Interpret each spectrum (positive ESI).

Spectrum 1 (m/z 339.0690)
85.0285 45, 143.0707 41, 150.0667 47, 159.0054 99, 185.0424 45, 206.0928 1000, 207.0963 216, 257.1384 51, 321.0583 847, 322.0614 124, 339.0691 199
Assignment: Likely formula C13H16O9 ([M+Na]+, ion C13H16NaO9+). Retention 0.8 min.

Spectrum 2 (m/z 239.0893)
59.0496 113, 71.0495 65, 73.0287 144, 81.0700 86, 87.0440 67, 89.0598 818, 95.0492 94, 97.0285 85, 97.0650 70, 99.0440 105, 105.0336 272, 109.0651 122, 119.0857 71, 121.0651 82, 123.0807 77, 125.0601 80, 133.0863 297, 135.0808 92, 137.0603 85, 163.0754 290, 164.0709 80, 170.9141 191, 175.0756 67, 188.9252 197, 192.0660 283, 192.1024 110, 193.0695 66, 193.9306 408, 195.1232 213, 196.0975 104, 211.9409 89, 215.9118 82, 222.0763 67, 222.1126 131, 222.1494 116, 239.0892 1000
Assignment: Likely formula C10H16O5 ([M+Na]+, ion C10H16NaO5+). This ion alone may not settle the call. (p = 0.75). Retention 0.7 min.
Peak assignments: 59.0496 C3H7O+ loss of C7H9NaO4 | 71.0495 C4H7O+ loss of C6H9NaO4 | 73.0287 C3H5O2+ loss of C7H11NaO3 | 81.0700 C6H9+ loss of C4H7NaO5 | 87.0440 C4H7O2+ loss of C6H9NaO3 | 89.0598 C4H9O2+ loss of C6H7NaO3 | 95.0492 C6H7O+ loss of C4H9NaO4 | 97.0285 C5H5O2+ loss of C5H11NaO3 | 97.0650 C6H9O+ loss of C4H7NaO4 | 99.0440 C5H7O2+ loss of C5H9NaO3 | 105.0336 C7H5O+ loss of C3H11NaO4 | 109.0651 C7H9O+ loss of C3H7NaO4 | 119.0857 C9H11+ loss of CH5NaO5 | 121.0651 C8H9O+ loss of C2H7NaO4 | 125.0601 C7H9O2+ loss of C3H7NaO3 | 133.0863 C6H13O3+ loss of C4H3NaO2 | 135.0808 C9H11O+ loss of CH5NaO4 | 137.0603 C8H9O2+ loss of C2H7NaO3 | 163.0754 C10H11O2+ loss of H5NaO3 | 239.0892 C10H16NaO5+ precursor

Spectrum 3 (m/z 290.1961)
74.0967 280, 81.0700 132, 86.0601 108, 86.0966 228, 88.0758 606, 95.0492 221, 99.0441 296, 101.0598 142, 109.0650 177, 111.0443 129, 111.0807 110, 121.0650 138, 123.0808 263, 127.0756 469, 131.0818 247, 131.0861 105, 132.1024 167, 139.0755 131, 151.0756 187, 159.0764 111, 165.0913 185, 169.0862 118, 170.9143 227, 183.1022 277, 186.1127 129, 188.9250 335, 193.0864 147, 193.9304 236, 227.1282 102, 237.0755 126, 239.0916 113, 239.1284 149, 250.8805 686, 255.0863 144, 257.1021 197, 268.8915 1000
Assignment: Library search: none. No formula scored well. Small ions: 132.1024 C6H14NO2+, 131.0861 C10H11+, 127.0756 C7H11O2+, 111.0807 C7H11O+, 101.0598 C5H9O2+, 99.0441 C5H7O2+, 88.0758 C4H10NO+, 86.0966 C5H12N+, 86.0601 C4H8NO+, 81.0700 C6H9+, 74.0967 C4H12N+. Possible markers: 86.0966 (leucine or isoleucine immonium). Retention 0.7 min.

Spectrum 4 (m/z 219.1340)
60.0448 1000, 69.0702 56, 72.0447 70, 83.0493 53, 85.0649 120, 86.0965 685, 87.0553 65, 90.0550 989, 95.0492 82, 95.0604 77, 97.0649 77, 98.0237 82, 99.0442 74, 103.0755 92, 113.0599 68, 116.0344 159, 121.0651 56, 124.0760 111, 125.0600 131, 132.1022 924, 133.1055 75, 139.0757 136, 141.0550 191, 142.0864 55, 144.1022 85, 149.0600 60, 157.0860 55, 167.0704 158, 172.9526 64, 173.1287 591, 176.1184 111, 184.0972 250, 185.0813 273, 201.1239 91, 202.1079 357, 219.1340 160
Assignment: Tentatively Serylleucine, CC(C)CC(NC(=O)C(N)CO)C(=O)O or a related isomer (C9H18N2O4, [M+H]+). Likely class: Carboxylic acids and derivatives. (p = 0.62). Retention 0.6 min.
Peak assignments: 60.0448 C2H6NO+ loss of C7H13NO3 | 69.0702 C5H9+ loss of C4H10N2O4 | 72.0447 C3H6NO+ loss of C6H13NO3 | 83.0493 C5H7O+ loss of C4H12N2O3 | 85.0649 C5H9O+ loss of C4H10N2O3 | 86.0965 C5H12N+ loss of C4H7NO4 | 87.0553 C3H7N2O+ loss of C6H12O3 | 90.0550 C3H8NO2+ loss of C6H11NO2 | 95.0492 C6H7O+ loss of C3H12N2O3 | 95.0604 C5H7N2+ loss of C4H12O4 | 97.0649 C6H9O+ loss of C3H10N2O3 | 98.0237 C4H4NO2+ loss of C5H15NO2 | 99.0442 C5H7O2+ loss of C4H12N2O2 | 103.0755 C5H11O2+ loss of C4H8N2O2 | 113.0599 C6H9O2+ loss of C3H10N2O2 | 116.0344 C4H6NO3+ loss of C5H13NO | 121.0651 C8H9O+ loss of CH10N2O3 | 124.0760 C7H10NO+ loss of C2H9NO3 | 125.0600 C7H9O2+ loss of C2H10N2O2 | 132.1022 C6H14NO2+ loss of C3H5NO2 | 139.0757 C8H11O2+ loss of CH8N2O2 | 141.0550 C7H9O3+ loss of C2H10N2O | 142.0864 C7H12NO2+ loss of C2H7NO2 | 144.1022 C7H14NO2+ loss of C2H5NO2 | 157.0860 C8H13O3+ loss of CH6N2O | 173.1287 C8H17N2O2+ loss of CH2O2 | 184.0972 C9H14NO3+ loss of H2O + NH3 | 201.1239 C9H17N2O3+ loss of H2O | 202.1079 C9H16NO4+ loss of NH3 | 219.1340 C9H19N2O4+ precursor
Ranked candidates for C9H18N2O4 [M+H]+: Serylleucine, CC(C)CC(NC(=O)C(N)CO)C(=O)O (0.19) | Ser-Ile, CCC(C)C(NC(=O)C(N)CO)C(=O)O (0.19) | other (0.62)

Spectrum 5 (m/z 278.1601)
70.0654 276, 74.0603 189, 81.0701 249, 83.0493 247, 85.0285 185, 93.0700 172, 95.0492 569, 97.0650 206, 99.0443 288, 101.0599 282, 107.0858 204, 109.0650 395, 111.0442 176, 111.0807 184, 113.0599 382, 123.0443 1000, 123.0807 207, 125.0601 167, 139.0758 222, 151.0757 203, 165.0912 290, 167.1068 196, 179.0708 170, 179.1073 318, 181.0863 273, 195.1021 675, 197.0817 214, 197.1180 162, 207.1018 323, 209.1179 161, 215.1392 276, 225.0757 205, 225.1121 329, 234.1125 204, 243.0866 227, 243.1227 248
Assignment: Tentative composition C12H24NO6+. (p = 0.60). Retention 0.6 min.
Peak assignments: 70.0654 C4H8N+ | 74.0603 C3H8NO+ | 81.0701 C6H9+ loss of C6H15NO6 | 83.0493 C5H7O+ loss of C7H17NO5 | 85.0285 C4H5O2+ loss of C8H19NO4 | 93.0700 C7H9+ loss of C5H15NO6 | 95.0492 C6H7O+ loss of C6H17NO5 | 97.0650 C6H9O+ loss of C6H15NO5 | 99.0443 C5H7O2+ loss of C7H17NO4 | 101.0599 C5H9O2+ loss of C7H15NO4 | 107.0858 C8H11+ loss of C4H13NO6 | 109.0650 C7H9O+ loss of C5H15NO5 | 111.0442 C6H7O2+ loss of C6H17NO4 | 111.0807 C7H11O+ loss of C5H13NO5 | 113.0599 C6H9O2+ loss of C6H15NO4 | 123.0443 C7H7O2+ loss of C5H17NO4 | 125.0601 C7H9O2+ loss of C5H15NO4 | 139.0758 C8H11O2+ loss of C4H13NO4 | 151.0757 C9H11O2+ loss of C3H13NO4 | 165.0912 C10H13O2+ loss of C2H11NO4 | 167.1068 C10H15O2+ loss of C2H9NO4 | 179.0708 C10H11O3+ loss of C2H13NO3 | 179.1073 C11H15O2+ loss of CH9NO4 | 181.0863 C10H13O3+ loss of C2H11NO3 | 195.1021 C11H15O3+ loss of CH9NO3 | 197.0817 C10H13O4+ loss of C2H11NO2 | 197.1180 C11H17O3+ loss of CH7NO3 | 207.1018 C12H15O3+ loss of H9NO3 | 225.1121 C12H17O4+ loss of 2 H2O + NH3 | 243.1227 C12H19O5+ loss of H2O + NH3

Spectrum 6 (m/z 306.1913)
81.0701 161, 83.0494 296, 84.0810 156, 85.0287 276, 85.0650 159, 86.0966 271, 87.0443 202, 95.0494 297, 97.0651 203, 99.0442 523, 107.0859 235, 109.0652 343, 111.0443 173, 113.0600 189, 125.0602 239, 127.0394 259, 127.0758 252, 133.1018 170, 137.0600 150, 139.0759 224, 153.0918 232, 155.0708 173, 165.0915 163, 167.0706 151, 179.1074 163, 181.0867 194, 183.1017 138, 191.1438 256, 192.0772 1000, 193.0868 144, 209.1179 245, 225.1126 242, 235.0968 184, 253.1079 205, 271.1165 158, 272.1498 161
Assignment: Tentative composition C14H28NO6+. (p = 0.58). Retention 0.6 min.
Peak assignments: 81.0701 C6H9+ | 83.0494 C5H7O+ | 84.0810 C5H10N+ | 85.0287 C4H5O2+ | 85.0650 C5H9O+ | 86.0966 C5H12N+ | 87.0443 C4H7O2+ | 95.0494 C6H7O+ | 97.0651 C6H9O+ | 99.0442 C5H7O2+ | 107.0859 C8H11+ loss of C6H17NO6 | 109.0652 C7H9O+ loss of C7H19NO5 | 111.0443 C6H7O2+ loss of C8H21NO4 | 113.0600 C6H9O2+ loss of C8H19NO4 | 125.0602 C7H9O2+ loss of C7H19NO4 | 127.0394 C6H7O3+ loss of C8H21NO3 | 127.0758 C7H11O2+ loss of C7H17NO4 | 133.1018 C10H13+ loss of C4H15NO6 | 137.0600 C8H9O2+ loss of C6H19NO4 | 139.0759 C8H11O2+ loss of C6H17NO4 | 153.0918 C9H13O2+ loss of C5H15NO4 | 155.0708 C8H11O3+ loss of C6H17NO3 | 165.0915 C10H13O2+ loss of C4H15NO4 | 167.0706 C9H11O3+ loss of C5H17NO3 | 179.1074 C11H15O2+ loss of C3H13NO4 | 191.1438 C13H19O+ loss of CH9NO5 | 193.0868 C11H13O3+ loss of C3H15NO3 | 209.1179 C12H17O3+ loss of C2H11NO3 | 225.1126 C12H17O4+ loss of C2H11NO2 | 272.1498 C13H22NO5+ loss of CH6O

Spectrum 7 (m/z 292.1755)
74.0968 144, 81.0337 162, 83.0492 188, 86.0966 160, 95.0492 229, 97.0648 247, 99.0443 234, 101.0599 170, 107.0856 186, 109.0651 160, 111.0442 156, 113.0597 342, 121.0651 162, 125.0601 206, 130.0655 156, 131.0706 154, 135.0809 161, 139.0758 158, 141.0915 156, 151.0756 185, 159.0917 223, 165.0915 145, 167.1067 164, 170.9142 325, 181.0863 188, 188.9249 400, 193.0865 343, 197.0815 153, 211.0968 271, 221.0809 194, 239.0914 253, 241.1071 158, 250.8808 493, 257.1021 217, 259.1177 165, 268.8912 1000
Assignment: Tentative composition C13H26NO6+. The call may need more than this one scan. (p = 0.61). Retention 0.6 min.
Peak assignments: 81.0337 C5H5O+ | 83.0492 C5H7O+ | 95.0492 C6H7O+ loss of C7H19NO5 | 97.0648 C6H9O+ loss of C7H17NO5 | 99.0443 C5H7O2+ loss of C8H19NO4 | 101.0599 C5H9O2+ loss of C8H17NO4 | 107.0856 C8H11+ loss of C5H15NO6 | 109.0651 C7H9O+ loss of C6H17NO5 | 111.0442 C6H7O2+ loss of C7H19NO4 | 113.0597 C6H9O2+ loss of C7H17NO4 | 121.0651 C8H9O+ loss of C5H17NO5 | 125.0601 C7H9O2+ loss of C6H17NO4 | 131.0706 C6H11O3+ loss of C7H15NO3 | 135.0809 C9H11O+ loss of C4H15NO5 | 139.0758 C8H11O2+ loss of C5H15NO4 | 141.0915 C8H13O2+ loss of C5H13NO4 | 151.0756 C9H11O2+ loss of C4H15NO4 | 165.0915 C10H13O2+ loss of C3H13NO4 | 167.1067 C10H15O2+ loss of C3H11NO4 | 181.0863 C10H13O3+ loss of C3H13NO3 | 193.0865 C11H13O3+ loss of C2H13NO3 | 197.0815 C10H13O4+ loss of C3H13NO2 | 211.0968 C11H15O4+ loss of C2H11NO2

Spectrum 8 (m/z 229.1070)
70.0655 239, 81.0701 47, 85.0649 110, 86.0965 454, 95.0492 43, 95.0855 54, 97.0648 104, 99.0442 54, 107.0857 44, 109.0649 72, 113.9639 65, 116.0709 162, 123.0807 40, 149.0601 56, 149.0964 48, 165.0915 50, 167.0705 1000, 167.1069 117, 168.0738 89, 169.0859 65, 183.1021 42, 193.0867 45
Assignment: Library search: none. No formula scored well. Precursor loses C5H8O4 to 97.0648. Small ions: 109.0649 C7H9O+, 99.0442 C5H7O2+, 97.0648 C6H9O+, 95.0855 C7H11+, 86.0965 C5H12N+, 85.0649 C5H9O+, 70.0655 C4H8N+. Possible markers: 86.0965 (leucine or isoleucine immonium), 70.0655 (proline immonium). Retention 0.7 min.

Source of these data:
Organism: Homo sapiens
MS platform: Q Exactive
Study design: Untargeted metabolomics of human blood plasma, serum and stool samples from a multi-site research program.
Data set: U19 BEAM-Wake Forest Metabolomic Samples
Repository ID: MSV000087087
